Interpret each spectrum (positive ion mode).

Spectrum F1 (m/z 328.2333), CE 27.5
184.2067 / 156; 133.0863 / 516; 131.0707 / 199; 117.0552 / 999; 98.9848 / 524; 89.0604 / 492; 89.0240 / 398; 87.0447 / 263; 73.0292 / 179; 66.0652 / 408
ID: Ion formula probably C14H34NO7+. Estimated probability 0.59. The spectrum may be mixed. Retention 58 s.
Assigned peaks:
184.2067 C12H26N+
133.0863 C6H13O3+
131.0707 C6H11O3+
117.0552 C5H9O3+
89.0604 C4H9O2+
89.0240 C3H5O3+
87.0447 C4H7O2+
73.0292 C3H5O2+

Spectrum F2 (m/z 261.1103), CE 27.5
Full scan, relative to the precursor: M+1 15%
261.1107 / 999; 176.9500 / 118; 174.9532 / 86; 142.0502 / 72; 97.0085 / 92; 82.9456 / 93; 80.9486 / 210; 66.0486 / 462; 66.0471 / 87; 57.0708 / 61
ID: By mass alone: 142.0502 C6H8NO3+. No confident formula. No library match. Retention 59 s.

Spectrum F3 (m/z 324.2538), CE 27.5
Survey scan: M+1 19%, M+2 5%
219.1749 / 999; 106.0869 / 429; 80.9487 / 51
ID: Tentatively 4-[[bis(2-hydroxyethyl)amino]methyl]-2,6-ditert-butylphenol, CC(C)(C)c1cc(CN(CCO)CCO)cc(C(C)(C)C)c1O (C19H33NO3, [M+H]+). Estimated probability 0.61. Retention 60 s.
Chance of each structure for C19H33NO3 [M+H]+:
4-[[bis(2-hydroxyethyl)amino]methyl]-2,6-ditert-butylphenol, CC(C)(C)c1cc(CN(CCO)CCO)cc(C(C)(C)C)c1O 0.61
2-[[bis(2-hydroxyethyl)amino]methyl]-4,6-ditert-butylphenol, CC(C)(C)c1cc(CN(CCO)CCO)c(O)c(C(C)(C)C)c1 0.04
CC(C)(C)CC(C)(C)c1ccc(O)c(CN(CCO)CCO)c1 0.04
none of these 0.31
Assigned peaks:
219.1749 C15H23O+
106.0869 C4H12NO2+

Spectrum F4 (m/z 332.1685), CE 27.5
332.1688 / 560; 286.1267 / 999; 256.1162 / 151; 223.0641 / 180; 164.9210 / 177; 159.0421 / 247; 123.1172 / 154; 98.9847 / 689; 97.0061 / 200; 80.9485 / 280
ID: Ion formula probably C13H27NNaO7+. This ion alone may not settle the call. Estimated probability 0.89. The spectrum may be mixed. Retention 60 s.
Assigned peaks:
332.1688 C13H27NNaO7+ precursor
286.1267 C11H21NNaO6+ (loss of C2H6O)
256.1162 C10H19NNaO5+ (loss of C3H8O2)
123.1172 C9H15+

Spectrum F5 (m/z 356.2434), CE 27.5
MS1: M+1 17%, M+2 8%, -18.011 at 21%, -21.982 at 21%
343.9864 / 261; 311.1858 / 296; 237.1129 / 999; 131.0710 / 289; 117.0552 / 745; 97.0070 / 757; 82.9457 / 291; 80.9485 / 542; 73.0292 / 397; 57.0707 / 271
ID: Ion formula probably C19H34NO5+. A better scan would help confirm this. Retention 62 s.

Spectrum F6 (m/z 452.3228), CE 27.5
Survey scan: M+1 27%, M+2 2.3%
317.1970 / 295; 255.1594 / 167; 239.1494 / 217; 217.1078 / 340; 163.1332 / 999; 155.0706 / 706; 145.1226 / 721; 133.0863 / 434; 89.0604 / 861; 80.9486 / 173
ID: Likely Bis[2-(2-butoxyethoxy)ethyl] hexandioate, CCCCOCCOCCOC(=O)CCCCC(=O)OCCOCCOCCCC (C22H42O8, [M+NH4]+). Estimated probability 0.71. Retention 66 s.
Chance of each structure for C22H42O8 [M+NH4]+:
Bis[2-(2-butoxyethoxy)ethyl] hexandioate, CCCCOCCOCCOC(=O)CCCCC(=O)OCCOCCOCCCC 0.71
none of these 0.29
Assigned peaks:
239.1494 C10H23O6+
217.1078 C10H17O5+
163.1332 C8H19O3+ (*OCCOCCOCCCC)
155.0706 C8H11O3+
145.1226 C8H17O2+ (*CCOCCOCCCC)
133.0863 C6H13O3+
89.0604 C4H9O2+

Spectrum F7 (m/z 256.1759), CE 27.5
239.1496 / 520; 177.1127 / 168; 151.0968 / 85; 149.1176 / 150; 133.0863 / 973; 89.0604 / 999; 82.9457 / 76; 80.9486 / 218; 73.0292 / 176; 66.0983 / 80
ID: Likely pentaethylene glycol, OCCOCCOCCOCCOCCO (C10H22O6, [M+NH4]+). Likely class: Organooxygen compounds. Estimated probability 0.87. The spectrum may be mixed. Retention 66 s.
Chance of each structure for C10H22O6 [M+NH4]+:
pentaethylene glycol, OCCOCCOCCOCCOCCO 0.87
none of these 0.13
Assigned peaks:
239.1496 C10H23O6+ (loss of NH3)
177.1127 C8H17O4+ (*CCOCCOCCOCCO)
151.0968 C6H15O4+ (*OCCOCCOCCO)
149.1176 C7H17O3+
133.0863 C6H13O3+ (*CCOCCOCCO)
89.0604 C4H9O2+ (*CCOCCO)
73.0292 C3H5O2+

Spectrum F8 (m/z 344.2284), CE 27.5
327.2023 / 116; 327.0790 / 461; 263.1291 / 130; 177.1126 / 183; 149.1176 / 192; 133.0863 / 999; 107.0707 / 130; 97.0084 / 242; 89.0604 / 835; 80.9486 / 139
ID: Tentatively heptaethylene glycol, OCCOCCOCCOCCOCCOCCOCCO (C14H30O8, [M+NH4]+). Likely class: Organooxygen compounds. Estimated probability 0.67. The spectrum may be mixed. Retention 66 s.
Chance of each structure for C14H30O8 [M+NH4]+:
heptaethylene glycol, OCCOCCOCCOCCOCCOCCOCCO 0.67
none of these 0.33
Assigned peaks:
327.2023 C14H31O8+ (loss of NH3)
177.1126 C8H17O4+
149.1176 C7H17O3+
133.0863 C6H13O3+
107.0707 C4H11O3+
89.0604 C4H9O2+

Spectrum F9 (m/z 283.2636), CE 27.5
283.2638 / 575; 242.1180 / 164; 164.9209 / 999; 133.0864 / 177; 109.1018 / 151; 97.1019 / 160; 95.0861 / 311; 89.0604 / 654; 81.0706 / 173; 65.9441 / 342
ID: C18H35O2+; most likely C18H34O2 as [M+H]+. No structure assigned. The spectrum may be mixed. Retention 67 s.

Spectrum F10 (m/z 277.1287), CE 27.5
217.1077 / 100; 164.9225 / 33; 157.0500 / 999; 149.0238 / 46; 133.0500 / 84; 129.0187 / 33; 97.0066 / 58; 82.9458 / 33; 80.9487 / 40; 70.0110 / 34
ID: Likely Triethyl citrate, CCOC(=O)CC(O)(CC(=O)OCC)C(=O)OCC (C12H20O7, [M+H]+). Likely class: Carboxylic acids and derivatives. Estimated probability 0.86. The spectrum may be mixed. Retention 67 s.
Chance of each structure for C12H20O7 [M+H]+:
Triethyl citrate, CCOC(=O)CC(O)(CC(=O)OCC)C(=O)OCC 0.86
none of these 0.14
Assigned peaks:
217.1077 C10H17O5+ (loss of C2H4O2)
157.0500 C7H9O4+
149.0238 C8H5O3+
133.0500 C5H9O4+

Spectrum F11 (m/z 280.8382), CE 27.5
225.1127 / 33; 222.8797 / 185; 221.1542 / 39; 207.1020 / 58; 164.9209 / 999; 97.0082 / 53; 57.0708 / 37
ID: Reads as inorganic or metal-containing ion. Estimated probability 0.80. The spectrum may be mixed. Retention 67 s.

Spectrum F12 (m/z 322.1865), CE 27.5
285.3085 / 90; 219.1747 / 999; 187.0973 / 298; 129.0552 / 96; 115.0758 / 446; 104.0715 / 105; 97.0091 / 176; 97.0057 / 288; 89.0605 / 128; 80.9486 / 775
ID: By mass alone: 129.0552 C6H9O3+, 115.0758 C6H11O2+, 104.0715 C4H10NO2+, 89.0605 C4H9O2+. No confident formula. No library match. The spectrum may be mixed. Retention 68 s.

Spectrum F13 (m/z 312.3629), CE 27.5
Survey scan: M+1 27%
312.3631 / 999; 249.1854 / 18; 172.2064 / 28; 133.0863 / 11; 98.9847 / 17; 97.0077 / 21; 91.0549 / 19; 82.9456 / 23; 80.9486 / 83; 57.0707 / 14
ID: By mass alone: 172.2064 C11H26N+, 91.0549 C7H7+. Possible markers: 91.0549 (benzyl or tropylium). No confident formula. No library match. Retention 68 s.

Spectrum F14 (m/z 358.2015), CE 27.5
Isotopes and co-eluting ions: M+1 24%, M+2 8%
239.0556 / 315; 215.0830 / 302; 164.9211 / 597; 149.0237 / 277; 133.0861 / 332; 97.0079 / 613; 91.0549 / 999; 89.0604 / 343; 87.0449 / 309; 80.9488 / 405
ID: Ion formula probably C21H28NO4+. A better scan would help confirm this. Some main peaks are unassigned, so the spectrum may be mixed. Retention 69 s.

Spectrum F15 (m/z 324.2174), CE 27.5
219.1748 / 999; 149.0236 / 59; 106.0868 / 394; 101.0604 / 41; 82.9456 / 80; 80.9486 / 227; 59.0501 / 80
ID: Ion formula probably C18H30NO4+. Estimated probability 0.57. The spectrum may be mixed. Retention 69 s.
Assigned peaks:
219.1748 C15H23O+
149.0236 C8H5O3+
101.0604 C5H9O2+
59.0501 C3H7O+

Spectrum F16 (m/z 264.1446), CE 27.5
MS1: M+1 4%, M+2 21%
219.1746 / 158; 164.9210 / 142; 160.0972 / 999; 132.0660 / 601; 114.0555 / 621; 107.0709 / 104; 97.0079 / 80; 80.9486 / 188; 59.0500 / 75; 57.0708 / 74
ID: Ion formula probably C11H22NO6+. Estimated probability 0.86. Retention 69 s.
Assigned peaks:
160.0972 C7H14NO3+
132.0660 C5H10NO3+
114.0555 C5H8NO2+
107.0709 C4H11O3+
59.0500 C3H7O+
57.0708 C4H9+

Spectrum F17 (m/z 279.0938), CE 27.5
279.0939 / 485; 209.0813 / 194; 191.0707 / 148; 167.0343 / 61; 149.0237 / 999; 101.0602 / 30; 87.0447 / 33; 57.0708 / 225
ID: Ion formula probably C18H16OP+. A better scan would help confirm this. Some main peaks are unassigned, so the spectrum may be mixed. The spectrum may be mixed. Retention 69 s.

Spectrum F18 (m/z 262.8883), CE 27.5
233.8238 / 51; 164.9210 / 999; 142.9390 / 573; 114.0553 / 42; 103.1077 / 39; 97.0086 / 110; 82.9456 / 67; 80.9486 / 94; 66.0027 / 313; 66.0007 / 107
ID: Reads as inorganic or metal-containing ion. Estimated probability 0.80. The spectrum may be mixed. Retention 70 s.

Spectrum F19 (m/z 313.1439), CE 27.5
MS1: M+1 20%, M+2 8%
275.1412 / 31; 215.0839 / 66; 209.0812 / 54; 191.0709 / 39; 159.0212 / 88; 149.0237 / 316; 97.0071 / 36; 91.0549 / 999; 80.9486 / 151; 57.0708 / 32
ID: Likely Benzyl butyl phthalate, CCCCOC(=O)c1ccccc1C(=O)OCc1ccccc1 or a close isomer (C19H20O4, [M+H]+). Likely class: Benzene and substituted derivatives. Estimated probability 0.82. Retention 71 s.
Chance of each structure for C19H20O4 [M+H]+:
Benzyl butyl phthalate, CCCCOC(=O)c1ccccc1C(=O)OCc1ccccc1 0.82
none of these 0.18
Assigned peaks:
209.0812 C11H13O4+
149.0237 C8H5O3+
91.0549 C7H7+

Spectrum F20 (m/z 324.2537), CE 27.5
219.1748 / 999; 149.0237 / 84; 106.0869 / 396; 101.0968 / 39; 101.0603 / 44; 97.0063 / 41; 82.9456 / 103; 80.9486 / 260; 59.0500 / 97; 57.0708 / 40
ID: Tentatively 4-[[bis(2-hydroxyethyl)amino]methyl]-2,6-ditert-butylphenol, CC(C)(C)c1cc(CN(CCO)CCO)cc(C(C)(C)C)c1O (C19H33NO3, [M+H]+). Estimated probability 0.64. The spectrum may be mixed. Retention 71 s.
Chance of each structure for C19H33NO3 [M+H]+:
4-[[bis(2-hydroxyethyl)amino]methyl]-2,6-ditert-butylphenol, CC(C)(C)c1cc(CN(CCO)CCO)cc(C(C)(C)C)c1O 0.64
2-[[bis(2-hydroxyethyl)amino]methyl]-4,6-ditert-butylphenol, CC(C)(C)c1cc(CN(CCO)CCO)c(O)c(C(C)(C)C)c1 0.05
none of these 0.31
Assigned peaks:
219.1748 C15H23O+
106.0869 C4H12NO2+
101.0603 C5H9O2+
59.0500 C3H7O+
57.0708 C4H9+

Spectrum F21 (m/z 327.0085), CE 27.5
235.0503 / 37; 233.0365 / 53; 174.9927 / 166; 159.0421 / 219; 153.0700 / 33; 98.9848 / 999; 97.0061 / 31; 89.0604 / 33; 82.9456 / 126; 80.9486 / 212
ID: Ion formula probably C9H19Cl3O4P+. The spectrum may be mixed. Retention 71 s.

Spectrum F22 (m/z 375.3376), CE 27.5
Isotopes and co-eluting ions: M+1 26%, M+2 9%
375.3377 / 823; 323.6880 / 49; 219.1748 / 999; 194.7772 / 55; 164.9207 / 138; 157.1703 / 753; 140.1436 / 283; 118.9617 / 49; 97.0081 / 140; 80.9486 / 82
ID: Formula candidates: C24H43N2O+ (score 0.84, explains 46%). Top candidate: [M+H]+ of C24H42N2O. Assuming C24H43N2O+: fragments: 219.1748 C15H23O+, 157.1703 C9H21N2+, 140.1436 C9H18N+. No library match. Retention 72 s.

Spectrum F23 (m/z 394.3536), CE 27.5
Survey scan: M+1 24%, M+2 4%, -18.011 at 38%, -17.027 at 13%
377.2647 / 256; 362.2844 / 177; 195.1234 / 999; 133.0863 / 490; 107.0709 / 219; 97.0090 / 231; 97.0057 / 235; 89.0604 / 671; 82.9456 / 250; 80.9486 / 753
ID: The ion is C21H48NO5+. A better scan would help confirm this. Retention 74 s.

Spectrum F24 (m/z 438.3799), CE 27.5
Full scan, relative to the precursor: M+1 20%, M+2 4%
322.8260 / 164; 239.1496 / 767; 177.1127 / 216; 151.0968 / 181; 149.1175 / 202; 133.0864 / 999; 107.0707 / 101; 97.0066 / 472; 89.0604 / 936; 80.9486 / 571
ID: C23H52NO6+; most likely C23H48O6 as [M+NH4]+. No structure assigned. Likely class: Organooxygen compounds. Estimated probability 0.87. Retention 74 s.
Chance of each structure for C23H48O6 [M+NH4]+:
2-[2-[2-[2-(2-tridecoxyethoxy)ethoxy]ethoxy]ethoxy]ethanol, CCCCCCCCCCCCCOCCOCCOCCOCCOCCO 0.30
CCCCCCCCCCCC(C)OCCOCCOCCOCCOCCO (in silico) 0.07
none of these 0.63
Assigned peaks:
239.1496 C10H23O6+
151.0968 C6H15O4+
149.1175 C7H17O3+
107.0707 C4H11O3+

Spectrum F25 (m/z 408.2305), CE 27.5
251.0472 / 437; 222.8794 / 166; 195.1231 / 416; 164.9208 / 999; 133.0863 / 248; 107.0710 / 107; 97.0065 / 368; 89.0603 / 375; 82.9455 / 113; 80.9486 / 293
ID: By mass alone: 133.0863 C6H13O3+, 107.0710 C4H11O3+, 89.0603 C4H9O2+. Possible markers: 133.0863 (polyethylene glycol unit), 89.0603 (polyethylene glycol unit). No confident formula. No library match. The spectrum may be mixed. Retention 75 s.

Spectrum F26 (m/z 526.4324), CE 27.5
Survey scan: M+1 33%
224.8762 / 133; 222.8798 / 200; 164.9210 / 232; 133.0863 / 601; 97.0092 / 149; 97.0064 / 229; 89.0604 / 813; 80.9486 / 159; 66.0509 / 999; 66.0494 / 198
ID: The ion is C27H60NO8+. A better scan would help confirm this. Some main peaks are unassigned, so the spectrum may be mixed. Retention 75 s.

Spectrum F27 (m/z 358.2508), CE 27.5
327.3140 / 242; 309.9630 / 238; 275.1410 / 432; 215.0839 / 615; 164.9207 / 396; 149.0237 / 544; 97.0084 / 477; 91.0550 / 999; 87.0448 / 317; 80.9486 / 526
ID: By mass alone: 91.0550 C7H7+, 87.0448 C4H7O2+. Possible markers: 91.0550 (benzyl or tropylium). Formula candidates: C19H37NO3P+ (score 0.22, explains 39%). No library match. The spectrum may be mixed. Retention 75 s.

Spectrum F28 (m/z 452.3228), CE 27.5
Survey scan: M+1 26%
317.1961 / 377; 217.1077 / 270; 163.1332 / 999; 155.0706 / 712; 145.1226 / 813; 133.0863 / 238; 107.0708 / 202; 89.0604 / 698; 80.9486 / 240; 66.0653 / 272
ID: Likely Bis[2-(2-butoxyethoxy)ethyl] hexandioate, CCCCOCCOCCOC(=O)CCCCC(=O)OCCOCCOCCCC (C22H42O8, [M+NH4]+). Estimated probability 0.71. Retention 76 s.
Chance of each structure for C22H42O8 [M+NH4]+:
Bis[2-(2-butoxyethoxy)ethyl] hexandioate, CCCCOCCOCCOC(=O)CCCCC(=O)OCCOCCOCCCC 0.71
none of these 0.29
Assigned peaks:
217.1077 C10H17O5+
163.1332 C8H19O3+ (*OCCOCCOCCCC)
155.0706 C8H11O3+
145.1226 C8H17O2+ (*CCOCCOCCCC)
133.0863 C6H13O3+
107.0708 C4H11O3+
89.0604 C4H9O2+

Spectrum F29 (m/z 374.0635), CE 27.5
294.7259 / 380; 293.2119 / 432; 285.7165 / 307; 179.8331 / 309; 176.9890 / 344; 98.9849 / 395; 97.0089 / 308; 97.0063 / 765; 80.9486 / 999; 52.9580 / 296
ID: Reads as inorganic or metal-containing ion. A better scan would help confirm this. Estimated probability 0.78. The spectrum may be mixed. Retention 78 s.

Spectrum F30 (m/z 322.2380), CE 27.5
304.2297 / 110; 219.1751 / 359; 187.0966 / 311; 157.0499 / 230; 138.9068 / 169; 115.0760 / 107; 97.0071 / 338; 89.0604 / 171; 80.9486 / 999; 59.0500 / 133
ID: Ion formula probably C19H32NO3+. Some main peaks are unassigned, so the spectrum may be mixed. The spectrum may be mixed. Retention 78 s.

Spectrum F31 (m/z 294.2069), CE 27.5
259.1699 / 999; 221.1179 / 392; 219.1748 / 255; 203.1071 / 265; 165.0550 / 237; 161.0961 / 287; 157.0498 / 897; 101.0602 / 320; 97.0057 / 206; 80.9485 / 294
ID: C17H28NO3+; most likely C17H24O3 as [M+NH4]+. No structure assigned. Estimated probability 0.88. The spectrum may be mixed. Retention 78 s.
Chance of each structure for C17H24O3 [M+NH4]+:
5-(4-tert-butylphenyl)-3,3-dimethyl-5-oxopentanoic acid, CC(C)(CC(=O)O)CC(=O)c1ccc(C(C)(C)C)cc1 0.15
3,5-Di-tert-butyl-4-hydroxycinnamic acid, (E)-, CC(C)(C)c1cc(C=CC(=O)O)cc(C(C)(C)C)c1O 0.09
none of these 0.76
Assigned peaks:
259.1699 C17H23O2+ (loss of H2O + NH3)
221.1179 C13H17O3+ (loss of C4H11N)
219.1748 C15H23O+ (loss of C2H5NO2)
165.0550 C9H9O3+
161.0961 C11H13O+
101.0602 C5H9O2+

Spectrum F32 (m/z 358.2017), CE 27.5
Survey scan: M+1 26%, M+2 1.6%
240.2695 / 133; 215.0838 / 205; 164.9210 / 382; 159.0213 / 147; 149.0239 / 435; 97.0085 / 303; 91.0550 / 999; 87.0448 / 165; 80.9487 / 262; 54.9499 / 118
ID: Ion formula probably C21H28NO4+. A better scan would help confirm this. Some main peaks are unassigned, so the spectrum may be mixed. Retention 79 s.

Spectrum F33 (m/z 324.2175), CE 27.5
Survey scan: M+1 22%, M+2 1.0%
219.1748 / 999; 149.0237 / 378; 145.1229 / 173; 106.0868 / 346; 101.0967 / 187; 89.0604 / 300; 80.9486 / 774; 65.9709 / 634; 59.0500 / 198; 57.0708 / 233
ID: Ion formula probably C18H30NO4+. Estimated probability 0.59. Retention 79 s.
Assigned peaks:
219.1748 C15H23O+
149.0237 C8H5O3+
145.1229 C8H17O2+
101.0967 C6H13O+
59.0500 C3H7O+
57.0708 C4H9+

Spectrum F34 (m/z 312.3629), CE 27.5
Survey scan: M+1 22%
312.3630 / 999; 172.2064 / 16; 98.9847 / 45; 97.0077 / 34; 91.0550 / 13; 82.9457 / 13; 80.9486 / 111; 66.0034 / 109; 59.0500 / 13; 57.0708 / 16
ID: By mass alone: 172.2064 C11H26N+, 91.0550 C7H7+. No confident formula. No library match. Retention 79 s.

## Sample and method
Source: Homo sapiens
Acquired on: Thermo Q Exactive Orbitrap
Treatment: adipogenic differentiation cocktail
Material: Adipocyte spheroids
Strain: TERT-hWA
Time: day 6
Method: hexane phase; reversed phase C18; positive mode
Extract: hexane phase
Data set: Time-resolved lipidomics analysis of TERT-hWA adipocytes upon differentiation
